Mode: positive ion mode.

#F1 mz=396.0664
298.0896 [100.0] [C11H17NNaO7+],
226.0697 [6.7] [C8H13NNaO5+],
208.0578 [35.3] [C8H11NNaO4+],
168.0651 [4.9] [C8H10NO3+],
148.0368 [4.8] [C6H7NNaO2+],
144.0653 [4.1] [C6H10NO3+],
138.0548 [26.5] [C7H8NO2+],
113.0215 [10.8] [C3H6NaO3+],
83.0110 [7.2] [C2H4NaO2+]
ID: [M+Na]+ of C11H20NO11P, probably N-acetyl-muramic acid 1-phosphate, CC(=O)NC1C(OP(=O)(O)O)OC(CO)C(O)C1OC(C)C(=O)O. Observed at 0.7 min.
Candidates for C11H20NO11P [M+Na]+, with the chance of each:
- N-acetyl-muramic acid 1-phosphate, CC(=O)NC1C(OP(=O)(O)O)OC(CO)C(O)C1OC(C)C(=O)O (72%)
- other (28%)

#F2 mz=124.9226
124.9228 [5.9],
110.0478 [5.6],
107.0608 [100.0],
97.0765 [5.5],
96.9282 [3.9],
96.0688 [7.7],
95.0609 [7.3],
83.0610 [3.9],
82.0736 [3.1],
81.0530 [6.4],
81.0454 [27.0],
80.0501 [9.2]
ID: No formula scored well. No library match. Observed at 1.1 min.

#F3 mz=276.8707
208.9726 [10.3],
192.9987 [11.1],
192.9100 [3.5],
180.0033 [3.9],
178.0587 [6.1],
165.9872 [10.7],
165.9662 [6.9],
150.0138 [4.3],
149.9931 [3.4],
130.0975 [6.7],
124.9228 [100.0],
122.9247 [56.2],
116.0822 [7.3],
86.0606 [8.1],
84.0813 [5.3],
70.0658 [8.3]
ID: Likely inorganic or metal-containing ion. Observed at 1.1 min.

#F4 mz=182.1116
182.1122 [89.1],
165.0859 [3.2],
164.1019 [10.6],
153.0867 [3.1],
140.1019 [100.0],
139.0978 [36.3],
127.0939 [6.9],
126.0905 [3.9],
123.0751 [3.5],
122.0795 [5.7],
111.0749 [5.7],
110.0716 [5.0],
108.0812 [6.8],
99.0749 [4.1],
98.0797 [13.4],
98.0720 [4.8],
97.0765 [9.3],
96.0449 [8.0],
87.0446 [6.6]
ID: The ion is C8H13N4O+. The selected precursor is its M+1 isotope peak. Observed at 1.2 min.

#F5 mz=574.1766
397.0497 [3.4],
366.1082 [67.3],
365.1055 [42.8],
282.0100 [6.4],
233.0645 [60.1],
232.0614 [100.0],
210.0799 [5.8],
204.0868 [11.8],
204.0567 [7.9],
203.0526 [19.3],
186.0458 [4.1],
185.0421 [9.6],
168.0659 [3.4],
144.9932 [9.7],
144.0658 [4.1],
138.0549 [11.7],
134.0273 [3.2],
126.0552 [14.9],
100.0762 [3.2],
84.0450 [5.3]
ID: By mass alone: 138.0549 C7H8NO2+, 126.0552 C6H8NO2+, 84.0450 C4H6NO+. No formula scored well. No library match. Observed at 1.5 min.

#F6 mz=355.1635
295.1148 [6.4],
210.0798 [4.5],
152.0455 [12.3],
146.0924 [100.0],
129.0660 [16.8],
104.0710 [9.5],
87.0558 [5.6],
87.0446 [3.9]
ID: By mass alone: 152.0455 C6H6N3O2+, 146.0924 C5H12N3O2+, 129.0660 C5H9N2O2+, 104.0710 C4H10NO2+, 87.0558 C3H7N2O+. No formula scored well. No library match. Observed at 1.6 min.

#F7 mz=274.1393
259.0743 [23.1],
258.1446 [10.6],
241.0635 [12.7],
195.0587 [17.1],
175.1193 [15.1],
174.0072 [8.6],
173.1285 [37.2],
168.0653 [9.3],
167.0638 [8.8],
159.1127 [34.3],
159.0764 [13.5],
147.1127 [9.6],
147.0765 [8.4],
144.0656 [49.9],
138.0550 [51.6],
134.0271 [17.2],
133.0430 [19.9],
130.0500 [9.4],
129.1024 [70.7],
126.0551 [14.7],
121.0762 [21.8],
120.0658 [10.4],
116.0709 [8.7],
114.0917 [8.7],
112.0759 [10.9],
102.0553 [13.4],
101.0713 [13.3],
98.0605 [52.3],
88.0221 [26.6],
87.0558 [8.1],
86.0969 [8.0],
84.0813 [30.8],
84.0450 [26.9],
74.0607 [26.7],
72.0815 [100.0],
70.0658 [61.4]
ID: Formula candidates: C11H20N3O5+ (score 0.53, explains 77%). The first would be C11H19N3O5 as [M+H]+. Under C11H20N3O5+: main product ions: 173.1285 C8H17N2O2+, 168.0653 C8H10NO3+, 159.1127 C7H15N2O2+, 159.0764 C6H11N2O3+, 147.1127 C6H15N2O2+, 147.0765 C5H11N2O3+, 144.0656 C6H10NO3+, 138.0550 C7H8NO2+, 130.0500 C5H8NO3+, 129.1024 C6H13N2O+, 126.0551 C6H8NO2+, 121.0762 C7H9N2+, 120.0658 C4H10NO3+, 116.0709 C5H10NO2+, 114.0917 C6H12NO+, 112.0759 C6H10NO+, 102.0553 C4H8NO2+, 101.0713 C4H9N2O+, 98.0605 C5H8NO+, 87.0558 C3H7N2O+, 86.0969 C5H12N+, 84.0813 C5H10N+, 84.0450 C4H6NO+, 74.0607 C3H8NO+, 72.0815 C4H10N+, 70.0658 C4H8N+. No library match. Observed at 1.7 min.

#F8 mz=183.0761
183.0760 [9.3] [C8H11N2O3+ precursor],
166.0601 [3.3],
165.1020 [5.3],
165.0657 [13.1] [C8H9N2O2+],
153.1021 [8.5],
148.0392 [100.0] [C8H6NO2+],
138.0913 [3.2],
137.0791 [10.4],
137.0706 [4.1] [C7H9N2O+],
124.0476 [4.5],
123.0554 [52.8] [C6H7N2O+],
121.0762 [5.8] [C7H9N2+],
120.0527 [3.6],
120.0445 [14.7] [C7H6NO+],
119.0606 [5.5] [C7H7N2+],
95.0608 [16.5] [C5H7N2+],
94.0291 [6.5] [C5H4NO+],
92.0500 [3.2],
88.0398 [75.8] [C3H6NO2+],
84.0449 [5.9] [C4H6NO+],
72.0814 [6.2]
ID: Tentatively 3-amino-4-oxo-4-(1H-pyrrol-2-yl)butanoic acid, NC(CC(=O)O)C(=O)c1ccc[nH]1 (C8H10N2O3, [M+H]+). Likely class: Carboxylic acids and derivatives. Observed at 1.7 min.
Candidates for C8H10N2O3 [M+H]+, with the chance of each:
- 3-amino-4-oxo-4-(1H-pyrrol-2-yl)butanoic acid, NC(CC(=O)O)C(=O)c1ccc[nH]1 (65%)
- 3-amino-4-oxo-4-(1H-pyrrol-3-yl)butanoic acid, NC(CC(=O)O)C(=O)c1cc[nH]c1 (6%)
- other (29%)

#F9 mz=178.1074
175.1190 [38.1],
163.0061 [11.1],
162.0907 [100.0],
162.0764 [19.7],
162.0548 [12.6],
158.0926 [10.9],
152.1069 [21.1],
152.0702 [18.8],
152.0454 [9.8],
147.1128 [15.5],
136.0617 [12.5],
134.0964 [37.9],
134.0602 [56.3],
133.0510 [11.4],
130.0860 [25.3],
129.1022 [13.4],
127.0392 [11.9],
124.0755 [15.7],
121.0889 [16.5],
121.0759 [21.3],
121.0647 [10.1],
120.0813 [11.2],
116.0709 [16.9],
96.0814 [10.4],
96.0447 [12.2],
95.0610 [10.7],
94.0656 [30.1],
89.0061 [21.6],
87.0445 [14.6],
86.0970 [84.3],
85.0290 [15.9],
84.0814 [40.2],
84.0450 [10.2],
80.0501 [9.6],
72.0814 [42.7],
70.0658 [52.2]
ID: Tentative composition C7H16NO4+. Some main peaks are unassigned, so the spectrum may be mixed. Observed at 1.8 min.

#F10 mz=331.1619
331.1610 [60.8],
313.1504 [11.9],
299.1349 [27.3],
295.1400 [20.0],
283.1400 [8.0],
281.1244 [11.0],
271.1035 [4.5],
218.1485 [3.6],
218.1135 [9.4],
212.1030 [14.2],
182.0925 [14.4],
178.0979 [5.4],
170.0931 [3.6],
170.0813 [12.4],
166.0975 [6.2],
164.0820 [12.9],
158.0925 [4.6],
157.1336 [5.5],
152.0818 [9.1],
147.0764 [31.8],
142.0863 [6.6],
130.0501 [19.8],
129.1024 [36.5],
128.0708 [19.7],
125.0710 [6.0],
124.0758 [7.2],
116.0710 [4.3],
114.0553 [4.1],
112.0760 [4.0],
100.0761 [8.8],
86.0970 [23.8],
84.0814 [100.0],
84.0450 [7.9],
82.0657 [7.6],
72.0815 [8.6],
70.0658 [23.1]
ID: By mass alone: 170.0813 C8H12NO3+, 166.0975 C8H12N3O+, 157.1336 C8H17N2O+, 152.0818 C7H10N3O+, 147.0764 C5H11N2O3+, 142.0863 C7H12NO2+, 130.0501 C5H8NO3+, 129.1024 C6H13N2O+, 128.0708 C6H10NO2+, 125.0710 C6H9N2O+, 124.0758 C7H10NO+, 100.0761 C5H10NO+, 86.0970 C5H12N+, 84.0814 C5H10N+, 84.0450 C4H6NO+, 82.0657 C5H8N+, 72.0815 C4H10N+, 70.0658 C4H8N+. Formula candidates: C13H23N4O6+ (score 0.41, explains 100%). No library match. Observed at 1.8 min.

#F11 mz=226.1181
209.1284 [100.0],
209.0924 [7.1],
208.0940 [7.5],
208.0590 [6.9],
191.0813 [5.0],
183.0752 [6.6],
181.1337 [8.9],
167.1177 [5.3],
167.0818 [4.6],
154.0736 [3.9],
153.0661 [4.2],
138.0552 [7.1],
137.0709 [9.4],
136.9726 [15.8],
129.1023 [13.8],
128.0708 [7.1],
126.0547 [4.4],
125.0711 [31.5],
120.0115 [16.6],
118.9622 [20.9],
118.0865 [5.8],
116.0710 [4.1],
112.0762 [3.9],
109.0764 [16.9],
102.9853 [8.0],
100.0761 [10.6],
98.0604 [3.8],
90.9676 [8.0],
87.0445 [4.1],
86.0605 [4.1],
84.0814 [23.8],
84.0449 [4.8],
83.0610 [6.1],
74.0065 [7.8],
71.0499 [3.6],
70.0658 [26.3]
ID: Tentative composition C10H16N3O3+. This spectrum alone may not be enough to confirm it. Observed at 2.1 min.

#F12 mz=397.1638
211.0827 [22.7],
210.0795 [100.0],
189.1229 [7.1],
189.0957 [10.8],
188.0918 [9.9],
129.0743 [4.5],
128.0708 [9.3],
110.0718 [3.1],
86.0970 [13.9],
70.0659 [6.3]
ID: By mass alone: 128.0708 C6H10NO2+, 86.0970 C5H12N+, 70.0659 C4H8N+. No formula scored well. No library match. Observed at 2.1 min.

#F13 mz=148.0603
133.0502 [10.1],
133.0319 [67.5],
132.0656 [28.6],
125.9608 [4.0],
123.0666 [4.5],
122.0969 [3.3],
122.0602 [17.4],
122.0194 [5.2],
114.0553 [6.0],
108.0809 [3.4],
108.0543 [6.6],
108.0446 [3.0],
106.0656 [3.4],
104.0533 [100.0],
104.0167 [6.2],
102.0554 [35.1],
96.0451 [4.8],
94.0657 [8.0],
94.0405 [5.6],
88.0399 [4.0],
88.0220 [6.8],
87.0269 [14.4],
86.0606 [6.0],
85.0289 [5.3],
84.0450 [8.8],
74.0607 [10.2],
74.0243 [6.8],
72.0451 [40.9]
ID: Tentative composition C5H10NO4+. Possibly formed in the source. Some main peaks are unassigned, so the spectrum may be mixed. Observed at 2.2 min.

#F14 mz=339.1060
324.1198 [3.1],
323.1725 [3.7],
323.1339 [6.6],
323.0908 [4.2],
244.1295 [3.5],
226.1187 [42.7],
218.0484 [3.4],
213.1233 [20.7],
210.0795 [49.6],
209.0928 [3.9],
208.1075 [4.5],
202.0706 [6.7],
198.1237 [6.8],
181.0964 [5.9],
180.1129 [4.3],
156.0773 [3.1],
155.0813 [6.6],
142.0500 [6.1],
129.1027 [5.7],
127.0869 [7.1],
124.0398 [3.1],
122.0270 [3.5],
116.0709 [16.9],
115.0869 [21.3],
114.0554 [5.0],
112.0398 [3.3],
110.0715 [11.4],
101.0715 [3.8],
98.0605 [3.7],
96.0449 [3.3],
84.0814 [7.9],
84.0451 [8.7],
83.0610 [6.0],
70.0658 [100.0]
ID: By mass alone: 142.0500 C6H8NO3+, 129.1027 C6H13N2O+, 127.0869 C6H11N2O+, 116.0709 C5H10NO2+, 115.0869 C5H11N2O+, 110.0715 C5H8N3+, 84.0814 C5H10N+, 84.0451 C4H6NO+, 83.0610 C4H7N2+, 70.0658 C4H8N+. Formula candidates: C10H20N4O7P+ (score 0.16, explains 90%). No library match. Observed at 2.2 min.

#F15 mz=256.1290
240.0857 [16.9],
239.0994 [31.3],
194.0806 [14.1] [C10H12NO3+],
193.0970 [9.7] [C10H13N2O2+],
169.0966 [10.4] [C8H13N2O2+],
156.0857 [100.0],
155.0815 [65.7] [C7H11N2O2+],
152.0710 [17.3] [C8H10NO2+],
142.0502 [8.2] [C6H8NO3+],
140.0704 [8.4] [C7H10NO2+],
130.0502 [8.4] [C5H8NO3+],
129.1024 [7.6] [C6H13N2O+],
128.0708 [10.0] [C6H10NO2+],
127.0504 [11.4] [C5H7N2O2+],
126.0552 [8.5] [C6H8NO2+],
125.0712 [62.5] [C6H9N2O+],
116.0709 [18.6] [C5H10NO2+],
115.0586 [27.7],
114.0553 [50.8] [C5H8NO2+],
111.0557 [18.6] [C5H7N2O+],
110.0717 [36.3] [C5H8N3+],
108.0448 [33.6] [C6H6NO+],
102.0555 [8.8] [C4H8NO2+],
98.0607 [7.6] [C5H8NO+],
97.0765 [9.9] [C5H9N2+],
96.0450 [8.6] [C5H6NO+],
87.0639 [9.1],
86.0971 [11.1] [C5H12N+],
86.0606 [29.7] [C4H8NO+],
85.0766 [9.9] [C4H9N2+],
84.0813 [30.4] [C5H10N+],
84.0450 [10.8] [C4H6NO+],
83.0610 [19.2] [C4H7N2+],
82.0658 [12.3] [C5H8N+],
72.0815 [13.3] [C4H10N+],
70.0659 [36.2] [C4H8N+]
ID: Tentative composition C11H18N3O4+. Observed at 2.2 min.

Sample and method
Organism or sample type: Streptomyces clavuligerus
Instrument: Q Exactive
Genotype: nocE overexpression
Extract: methanol
Project: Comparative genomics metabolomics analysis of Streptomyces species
